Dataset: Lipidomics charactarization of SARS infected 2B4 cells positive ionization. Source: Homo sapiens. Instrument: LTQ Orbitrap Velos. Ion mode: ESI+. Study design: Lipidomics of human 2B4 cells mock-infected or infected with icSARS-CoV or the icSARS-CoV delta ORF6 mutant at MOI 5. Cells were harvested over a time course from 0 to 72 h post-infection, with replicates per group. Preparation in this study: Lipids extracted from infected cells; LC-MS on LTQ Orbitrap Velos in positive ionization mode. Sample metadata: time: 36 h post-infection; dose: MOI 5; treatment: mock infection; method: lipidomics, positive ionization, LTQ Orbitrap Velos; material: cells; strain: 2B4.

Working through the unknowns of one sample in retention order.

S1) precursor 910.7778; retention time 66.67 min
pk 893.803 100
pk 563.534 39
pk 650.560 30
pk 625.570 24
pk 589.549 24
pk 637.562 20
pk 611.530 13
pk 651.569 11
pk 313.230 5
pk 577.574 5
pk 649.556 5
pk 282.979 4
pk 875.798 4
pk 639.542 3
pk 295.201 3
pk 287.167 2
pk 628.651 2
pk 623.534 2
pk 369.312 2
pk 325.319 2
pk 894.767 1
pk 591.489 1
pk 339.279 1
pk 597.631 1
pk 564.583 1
Best ion formula, uncertain: C58H104NO6+.

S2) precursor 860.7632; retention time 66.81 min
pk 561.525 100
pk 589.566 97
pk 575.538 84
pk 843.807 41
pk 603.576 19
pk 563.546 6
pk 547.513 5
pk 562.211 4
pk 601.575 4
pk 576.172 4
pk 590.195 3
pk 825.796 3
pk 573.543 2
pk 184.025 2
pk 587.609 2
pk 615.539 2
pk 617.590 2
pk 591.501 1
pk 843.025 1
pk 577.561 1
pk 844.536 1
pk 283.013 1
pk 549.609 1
Ion formula C54H102NO6+; adduct and structure open. A better scan would help confirm this.

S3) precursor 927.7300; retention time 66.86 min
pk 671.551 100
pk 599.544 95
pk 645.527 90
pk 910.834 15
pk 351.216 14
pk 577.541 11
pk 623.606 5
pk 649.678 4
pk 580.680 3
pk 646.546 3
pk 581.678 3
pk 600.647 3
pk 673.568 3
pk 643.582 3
Ion formula C59H100NaO6+; adduct and structure open. A better scan would help confirm this.

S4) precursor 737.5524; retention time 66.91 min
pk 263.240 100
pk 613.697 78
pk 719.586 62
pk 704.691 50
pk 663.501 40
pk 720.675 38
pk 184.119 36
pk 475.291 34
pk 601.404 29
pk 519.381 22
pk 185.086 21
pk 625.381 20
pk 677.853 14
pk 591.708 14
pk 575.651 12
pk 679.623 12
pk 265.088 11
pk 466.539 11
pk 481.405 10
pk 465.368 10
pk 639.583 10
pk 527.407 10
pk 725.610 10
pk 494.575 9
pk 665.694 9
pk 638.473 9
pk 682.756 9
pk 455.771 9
Best ion formula, uncertain: C42H78N2O6P+. A better scan would help confirm this.

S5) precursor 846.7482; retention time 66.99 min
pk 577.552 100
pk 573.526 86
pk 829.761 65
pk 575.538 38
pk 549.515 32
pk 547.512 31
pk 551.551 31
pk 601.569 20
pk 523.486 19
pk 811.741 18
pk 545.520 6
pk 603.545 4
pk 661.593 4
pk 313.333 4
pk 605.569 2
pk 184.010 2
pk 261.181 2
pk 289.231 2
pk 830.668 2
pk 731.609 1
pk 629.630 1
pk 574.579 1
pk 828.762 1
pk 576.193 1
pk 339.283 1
Best ion formula, uncertain: C53H100NO6+.

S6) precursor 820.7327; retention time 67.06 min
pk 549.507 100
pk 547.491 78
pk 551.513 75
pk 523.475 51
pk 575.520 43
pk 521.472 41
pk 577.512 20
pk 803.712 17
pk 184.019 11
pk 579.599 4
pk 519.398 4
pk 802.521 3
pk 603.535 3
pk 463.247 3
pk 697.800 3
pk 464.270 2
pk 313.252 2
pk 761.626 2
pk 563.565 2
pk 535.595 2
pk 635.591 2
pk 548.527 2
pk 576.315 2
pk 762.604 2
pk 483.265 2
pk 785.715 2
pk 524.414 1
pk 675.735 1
Best ion formula, uncertain: C51H98NO6+. Likely class: Glycerolipids. A better scan would help confirm this.

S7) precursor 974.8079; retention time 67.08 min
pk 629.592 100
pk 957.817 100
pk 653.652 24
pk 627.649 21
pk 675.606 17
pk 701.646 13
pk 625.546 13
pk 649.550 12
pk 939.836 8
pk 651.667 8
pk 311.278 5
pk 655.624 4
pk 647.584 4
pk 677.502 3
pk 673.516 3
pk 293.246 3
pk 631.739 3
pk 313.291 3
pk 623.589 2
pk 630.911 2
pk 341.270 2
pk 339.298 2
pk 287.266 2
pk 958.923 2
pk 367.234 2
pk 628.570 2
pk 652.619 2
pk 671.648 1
Ion formula C63H108NO6+; adduct and structure open.

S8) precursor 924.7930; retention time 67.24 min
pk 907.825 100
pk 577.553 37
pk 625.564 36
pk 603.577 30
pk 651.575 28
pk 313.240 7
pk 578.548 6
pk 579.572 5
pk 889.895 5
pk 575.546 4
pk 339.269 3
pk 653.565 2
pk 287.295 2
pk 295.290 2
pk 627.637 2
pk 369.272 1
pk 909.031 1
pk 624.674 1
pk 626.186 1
Best ion formula, uncertain: C59H106NO6+. A better scan would help confirm this.

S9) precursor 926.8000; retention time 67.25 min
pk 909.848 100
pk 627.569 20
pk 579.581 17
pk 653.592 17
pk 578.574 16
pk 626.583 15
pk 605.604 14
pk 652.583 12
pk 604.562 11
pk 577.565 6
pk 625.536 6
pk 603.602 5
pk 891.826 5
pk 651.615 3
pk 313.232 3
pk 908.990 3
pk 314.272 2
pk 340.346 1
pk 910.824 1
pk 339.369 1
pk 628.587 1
Best ion formula, uncertain: C59H106NO6+. What was isolated is the M+2 isotope of that ion.

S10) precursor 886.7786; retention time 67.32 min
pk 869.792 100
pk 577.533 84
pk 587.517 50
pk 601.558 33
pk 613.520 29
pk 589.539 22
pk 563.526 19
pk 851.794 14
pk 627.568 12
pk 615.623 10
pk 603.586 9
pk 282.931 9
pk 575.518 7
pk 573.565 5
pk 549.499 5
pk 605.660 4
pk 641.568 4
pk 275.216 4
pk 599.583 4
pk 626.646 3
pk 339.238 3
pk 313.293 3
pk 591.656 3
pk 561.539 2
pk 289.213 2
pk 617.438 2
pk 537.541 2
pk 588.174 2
Best ion formula, uncertain: C56H104NO6+.

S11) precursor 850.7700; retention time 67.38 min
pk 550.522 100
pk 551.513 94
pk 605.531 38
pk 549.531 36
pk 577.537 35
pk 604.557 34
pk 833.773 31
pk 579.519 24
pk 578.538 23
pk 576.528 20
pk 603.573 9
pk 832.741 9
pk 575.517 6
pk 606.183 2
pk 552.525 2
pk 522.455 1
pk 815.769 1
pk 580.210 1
Ion formula C53H102NO6+; adduct and structure open. What was isolated is the M+2 isotope of that ion.

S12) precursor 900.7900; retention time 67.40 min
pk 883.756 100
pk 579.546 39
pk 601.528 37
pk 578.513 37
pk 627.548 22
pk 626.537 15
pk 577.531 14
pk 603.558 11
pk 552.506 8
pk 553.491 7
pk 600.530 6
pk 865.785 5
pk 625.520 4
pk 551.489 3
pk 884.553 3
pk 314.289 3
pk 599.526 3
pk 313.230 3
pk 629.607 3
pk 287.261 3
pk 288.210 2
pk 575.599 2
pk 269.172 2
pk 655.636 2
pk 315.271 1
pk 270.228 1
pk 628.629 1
Best ion formula, uncertain: C57H106NO6+. A better scan would help confirm this.

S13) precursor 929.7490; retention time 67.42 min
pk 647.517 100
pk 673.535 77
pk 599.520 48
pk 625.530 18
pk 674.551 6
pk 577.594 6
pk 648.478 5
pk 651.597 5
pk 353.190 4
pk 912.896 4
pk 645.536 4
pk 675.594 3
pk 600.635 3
Best ion formula, uncertain: C59H102NaO6+.

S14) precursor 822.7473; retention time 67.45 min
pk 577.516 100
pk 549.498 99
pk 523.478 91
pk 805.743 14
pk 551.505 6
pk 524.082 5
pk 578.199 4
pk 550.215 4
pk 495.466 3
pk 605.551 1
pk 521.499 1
Ion formula C51H100NO6+; adduct and structure open. A better scan would help confirm this.

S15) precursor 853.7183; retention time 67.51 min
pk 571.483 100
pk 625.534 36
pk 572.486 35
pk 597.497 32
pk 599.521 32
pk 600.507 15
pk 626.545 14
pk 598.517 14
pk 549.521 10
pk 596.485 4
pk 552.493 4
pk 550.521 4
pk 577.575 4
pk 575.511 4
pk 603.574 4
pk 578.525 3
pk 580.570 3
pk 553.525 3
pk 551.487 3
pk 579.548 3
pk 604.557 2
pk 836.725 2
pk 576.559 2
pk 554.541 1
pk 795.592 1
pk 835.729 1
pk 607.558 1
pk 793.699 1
Ion formula C53H98NaO6+; adduct and structure open. A better scan would help confirm this.

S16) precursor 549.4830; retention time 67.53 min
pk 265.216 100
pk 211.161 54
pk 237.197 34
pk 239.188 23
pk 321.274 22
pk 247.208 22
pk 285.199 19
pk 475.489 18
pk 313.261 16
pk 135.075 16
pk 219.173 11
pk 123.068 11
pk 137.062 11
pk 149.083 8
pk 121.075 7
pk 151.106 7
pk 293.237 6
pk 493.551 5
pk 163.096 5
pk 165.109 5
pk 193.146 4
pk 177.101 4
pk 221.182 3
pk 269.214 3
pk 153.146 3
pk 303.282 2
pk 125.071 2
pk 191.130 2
Best ion formula, uncertain: C35H65O4+. A better scan would help confirm this.

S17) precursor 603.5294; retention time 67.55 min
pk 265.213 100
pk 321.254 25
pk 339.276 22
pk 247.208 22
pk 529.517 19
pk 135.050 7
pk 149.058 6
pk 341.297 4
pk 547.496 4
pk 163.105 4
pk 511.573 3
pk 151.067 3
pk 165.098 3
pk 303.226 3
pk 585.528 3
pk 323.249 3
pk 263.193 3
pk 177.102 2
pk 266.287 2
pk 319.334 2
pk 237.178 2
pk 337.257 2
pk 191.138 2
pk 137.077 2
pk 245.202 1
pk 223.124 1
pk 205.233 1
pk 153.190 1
Best ion formula, uncertain: C39H71O4+. A better scan would help confirm this.

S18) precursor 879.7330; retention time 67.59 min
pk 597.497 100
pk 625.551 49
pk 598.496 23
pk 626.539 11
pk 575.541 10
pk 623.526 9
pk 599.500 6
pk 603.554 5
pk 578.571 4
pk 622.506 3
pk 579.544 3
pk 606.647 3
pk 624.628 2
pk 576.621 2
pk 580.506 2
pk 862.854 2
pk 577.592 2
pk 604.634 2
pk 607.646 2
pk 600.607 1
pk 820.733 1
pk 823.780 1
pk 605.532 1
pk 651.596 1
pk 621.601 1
Best ion formula, uncertain: C55H100NaO6+. Another ion of the same compound would help confirm this.

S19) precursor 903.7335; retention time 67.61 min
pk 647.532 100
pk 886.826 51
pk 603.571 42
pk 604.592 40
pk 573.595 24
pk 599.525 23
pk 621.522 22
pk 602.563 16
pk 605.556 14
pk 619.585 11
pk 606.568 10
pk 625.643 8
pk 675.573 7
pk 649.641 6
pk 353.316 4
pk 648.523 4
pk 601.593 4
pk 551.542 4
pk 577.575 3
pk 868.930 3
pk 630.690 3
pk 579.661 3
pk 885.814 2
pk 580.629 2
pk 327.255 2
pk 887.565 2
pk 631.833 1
Ion formula C57H100NaO6+; adduct and structure open. A better scan would help confirm this.
